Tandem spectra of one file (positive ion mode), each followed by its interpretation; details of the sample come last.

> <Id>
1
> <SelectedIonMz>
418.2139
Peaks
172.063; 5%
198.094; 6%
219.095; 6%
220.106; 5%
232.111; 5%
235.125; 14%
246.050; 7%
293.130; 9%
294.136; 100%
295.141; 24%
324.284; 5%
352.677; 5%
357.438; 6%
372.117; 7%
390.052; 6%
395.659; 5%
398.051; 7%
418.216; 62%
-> Ion formula probably C25H28N3O3+. tR 3.4 min.
Peaks: 418.216 = C25H28N3O3+ precursor; 294.136 = C18H18N2O2+•; 232.111 = C17H14N+

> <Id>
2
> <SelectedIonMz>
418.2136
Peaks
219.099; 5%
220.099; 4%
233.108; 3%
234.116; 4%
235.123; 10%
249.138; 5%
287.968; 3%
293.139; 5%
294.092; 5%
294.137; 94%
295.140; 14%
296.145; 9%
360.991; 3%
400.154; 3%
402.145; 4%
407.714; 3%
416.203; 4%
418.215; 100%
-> Ion formula probably C25H28N3O3+. A better scan would help confirm this. tR 3.4 min.
Candidates, with the chance of each: Milveterol, O=CNc1cc(C(O)CNCCc2ccc(NCC(O)c3ccccc3)cc2)ccc1O as [M+H-H2O]+ 0.09; CCc1cc(C(=O)OOCc2ccccc2)c(C)nc1-c1ccc2c(ccn2C)c1 as [M+NH4]+ 0.03; other 0.88
Peaks: 418.215 = C25H28N3O3+ precursor; 296.145 = C22H18N+; 294.137 = C18H18N2O2+•; 249.138 = C17H17N2+; 235.123 = C16H15N2+

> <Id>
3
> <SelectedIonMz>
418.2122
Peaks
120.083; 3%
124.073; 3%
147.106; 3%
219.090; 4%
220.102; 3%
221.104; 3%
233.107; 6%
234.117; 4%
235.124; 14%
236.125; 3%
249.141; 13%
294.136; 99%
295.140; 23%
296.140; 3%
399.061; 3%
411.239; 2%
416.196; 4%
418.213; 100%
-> Ion formula probably C25H28N3O3+. A better scan would help confirm this. tR 3.4 min.
Peaks: 418.213 = C25H28N3O3+ precursor; 294.136 = C18H18N2O2+•; 249.141 = C17H17N2+; 235.124 = C16H15N2+; 233.107 = C16H13N2+; 219.090 = C15H11N2+

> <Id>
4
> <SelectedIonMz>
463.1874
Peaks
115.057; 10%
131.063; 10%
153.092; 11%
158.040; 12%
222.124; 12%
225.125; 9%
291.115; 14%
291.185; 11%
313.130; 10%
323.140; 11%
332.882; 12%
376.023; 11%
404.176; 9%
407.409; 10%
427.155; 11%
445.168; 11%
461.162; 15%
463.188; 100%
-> Ion formula probably C24H28N2NaO6+. A better scan would help confirm this. tR 3.5 min.

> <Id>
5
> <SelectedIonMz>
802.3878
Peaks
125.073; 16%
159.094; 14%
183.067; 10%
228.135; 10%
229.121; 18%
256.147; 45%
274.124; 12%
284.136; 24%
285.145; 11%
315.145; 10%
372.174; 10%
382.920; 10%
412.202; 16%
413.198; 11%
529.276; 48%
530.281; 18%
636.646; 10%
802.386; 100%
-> C40H52N9O9+; most likely C40H51N9O9 as [M+H]+. No structure assigned. Likely class: Carboxylic acids and derivatives. A better scan would help confirm this. tR 3.5 min.
Candidates for C40H51N9O9 [M+H]+, with the chance of each: CC(C)C(NC(=O)C(CCC(N)=O)NC(=O)C(Cc1c[nH]c2ccccc12)NC(=O)C1CCCN1C(=O)C(Cc1c[nH]c2ccccc12)NC(=O)C(N)CO)C(=O)O (in silico) 0.14; other 0.86
Peaks: 802.386 = C40H52N9O9+ precursor; 228.135 = C10H18N3O3+; 183.067 = C10H7N4+

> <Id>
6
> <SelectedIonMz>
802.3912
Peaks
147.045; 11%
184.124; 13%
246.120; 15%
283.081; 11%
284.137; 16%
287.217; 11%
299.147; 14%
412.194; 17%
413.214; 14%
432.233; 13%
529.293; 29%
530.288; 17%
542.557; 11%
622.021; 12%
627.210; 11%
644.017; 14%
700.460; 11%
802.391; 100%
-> C40H52N9O9+; most likely C40H51N9O9 as [M+H]+. No structure assigned. Likely class: Carboxylic acids and derivatives. A better scan would help confirm this. tR 3.5 min.
Candidates for C40H51N9O9 [M+H]+, with the chance of each: CC(C)C(NC(=O)C(CCC(N)=O)NC(=O)C(Cc1c[nH]c2ccccc12)NC(=O)C1CCCN1C(=O)C(Cc1c[nH]c2ccccc12)NC(=O)C(N)CO)C(=O)O (in silico) 0.14; other 0.86
Peaks: 802.391 = C40H52N9O9+ precursor; 627.210 = C33H31N4O9+; 184.124 = C14H16+•; 147.045 = C9H7O2+

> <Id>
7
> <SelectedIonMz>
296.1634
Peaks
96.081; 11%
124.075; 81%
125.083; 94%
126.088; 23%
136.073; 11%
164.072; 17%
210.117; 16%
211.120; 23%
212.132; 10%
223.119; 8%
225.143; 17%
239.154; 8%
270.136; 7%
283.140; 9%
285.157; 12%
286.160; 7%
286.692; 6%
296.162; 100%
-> Ion formula probably C19H22NO2+. A better scan would help confirm this. tR 3.6 min.
Peaks: 296.162 = C19H22NO2+ precursor; 124.075 = C7H10NO+; 96.081 = C6H10N+

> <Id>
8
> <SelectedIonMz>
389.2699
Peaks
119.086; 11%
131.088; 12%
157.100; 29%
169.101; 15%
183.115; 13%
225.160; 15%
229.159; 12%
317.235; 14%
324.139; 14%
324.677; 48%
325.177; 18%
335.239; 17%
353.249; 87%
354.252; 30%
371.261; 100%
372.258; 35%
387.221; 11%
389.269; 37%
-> The ion is C24H37O4+. tR 3.6 min.

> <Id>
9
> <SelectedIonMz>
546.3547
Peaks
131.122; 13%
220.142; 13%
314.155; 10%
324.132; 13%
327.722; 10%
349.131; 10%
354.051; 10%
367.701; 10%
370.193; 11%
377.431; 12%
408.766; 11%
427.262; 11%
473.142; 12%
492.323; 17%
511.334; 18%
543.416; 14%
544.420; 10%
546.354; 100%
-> The ion is C30H48N3O6+. A better scan would help confirm this. tR 3.7 min.

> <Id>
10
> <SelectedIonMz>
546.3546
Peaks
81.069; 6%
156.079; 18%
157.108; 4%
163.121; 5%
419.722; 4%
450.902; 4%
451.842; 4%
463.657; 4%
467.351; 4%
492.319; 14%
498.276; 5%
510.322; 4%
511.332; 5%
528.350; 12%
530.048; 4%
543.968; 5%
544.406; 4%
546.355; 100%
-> The ion is C30H48N3O6+. A better scan would help confirm this. tR 3.7 min.

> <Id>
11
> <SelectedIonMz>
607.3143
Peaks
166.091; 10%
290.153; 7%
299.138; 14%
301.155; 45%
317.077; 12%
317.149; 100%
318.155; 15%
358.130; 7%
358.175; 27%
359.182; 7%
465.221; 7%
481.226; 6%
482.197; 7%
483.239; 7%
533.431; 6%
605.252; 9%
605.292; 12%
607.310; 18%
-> Ion formula probably C33H43N4O7+. The call may need more than this one scan. tR 3.7 min.
Peaks: 607.310 = C33H43N4O7+ precursor; 483.239 = C28H35O7+; 482.197 = C30H28NO5+; 359.182 = C16H27N2O7+; 358.175 = C19H24N3O4+; 358.130 = C19H20NO6+; 317.149 = C17H21N2O4+; 317.077 = C15H13N2O6+; 301.155 = C17H21N2O3+; 299.138 = C17H19N2O3+

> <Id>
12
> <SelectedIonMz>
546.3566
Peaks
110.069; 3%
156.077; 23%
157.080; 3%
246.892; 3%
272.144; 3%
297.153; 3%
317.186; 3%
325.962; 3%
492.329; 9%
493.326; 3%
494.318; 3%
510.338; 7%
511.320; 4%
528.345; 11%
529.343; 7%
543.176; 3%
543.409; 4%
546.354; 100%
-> [M+H]+ of C30H47N3O6; a weak lead is His-CA, CC(CCC(=O)NC(Cc1cnc[nH]1)C(=O)O)C1CCC2C3C(O)CC4CC(O)CCC4(C)C3CC(O)C12C or something close to it. Likely class: Steroids and steroid derivatives. tR 3.7 min.
Candidates for C30H47N3O6 [M+H]+, with the chance of each: His-CA, CC(CCC(=O)NC(Cc1cnc[nH]1)C(=O)O)C1CCC2C3C(O)CC4CC(O)CCC4(C)C3CC(O)C12C 0.10; other 0.90
Peaks: 546.354 = C30H48N3O6+ precursor; 528.345 = C30H46N3O5+ loss of H2O; 511.320 = C30H43N2O5+ loss of H2O + NH3; 494.318 = C30H42N2O4+•; 493.326 = C27H45N2O6+ loss of C3H3N; 492.329 = C28H46NO6+ loss of C2H2N2; 317.186 = C18H25N2O3+; 297.153 = C22H19N+•; 272.144 = C20H18N+; 156.077 = C6H10N3O2+

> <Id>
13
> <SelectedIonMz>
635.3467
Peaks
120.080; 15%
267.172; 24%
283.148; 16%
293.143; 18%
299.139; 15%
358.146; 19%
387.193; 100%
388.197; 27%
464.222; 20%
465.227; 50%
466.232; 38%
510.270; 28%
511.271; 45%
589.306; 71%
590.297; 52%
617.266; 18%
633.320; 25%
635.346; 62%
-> Neutral losses: C2H6O to 589.306. tR 3.7 min.

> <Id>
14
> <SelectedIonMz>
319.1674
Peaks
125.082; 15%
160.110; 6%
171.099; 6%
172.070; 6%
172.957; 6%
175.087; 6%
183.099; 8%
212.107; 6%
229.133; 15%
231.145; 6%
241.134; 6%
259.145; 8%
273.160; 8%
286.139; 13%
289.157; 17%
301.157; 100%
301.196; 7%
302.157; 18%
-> Ion formula probably C17H23N2O4+. tR 3.8 min.
Peaks: 301.157 = C17H21N2O3+ loss of H2O; 273.160 = C16H21N2O2+ loss of CH2O2; 259.145 = C15H19N2O2+ loss of C2H4O2; 241.134 = C15H17N2O+ loss of C2H6O3; 229.133 = C14H17N2O+ loss of C3H6O3; 212.107 = C14H14NO+; 175.087 = C10H11N2O+

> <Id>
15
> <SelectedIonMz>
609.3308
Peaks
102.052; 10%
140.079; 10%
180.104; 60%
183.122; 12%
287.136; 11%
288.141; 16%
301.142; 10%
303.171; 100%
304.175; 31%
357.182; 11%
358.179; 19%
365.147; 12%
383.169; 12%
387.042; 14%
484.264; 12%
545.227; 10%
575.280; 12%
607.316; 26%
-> Ion formula probably C33H45N4O7+. A better scan would help confirm this. tR 3.8 min.
Candidates for C33H44N4O7 [M+H]+, with the chance of each: CCC1=C(C)C(Cc2[nH]c(Cc3[nH]c(CC4NC(=O)C(C)=C4CCO)c(C)c3CCC(=O)O)c(CCC(=O)O)c2C)NC1=O 0.12; other 0.88
Peaks: 358.179 = C24H24NO2+; 357.182 = C20H25N2O4+; 303.171 = C17H23N2O3+; 288.141 = C11H20N4O5+•

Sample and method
Organism or sample type: Homo sapiens
Instrument: impact
Time: day 0
Material: feces
Extract: ethanol-water (9:1)
Method: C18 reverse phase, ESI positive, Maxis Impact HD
Clinical group: healthy
Study: Malawi Legume Study
Repository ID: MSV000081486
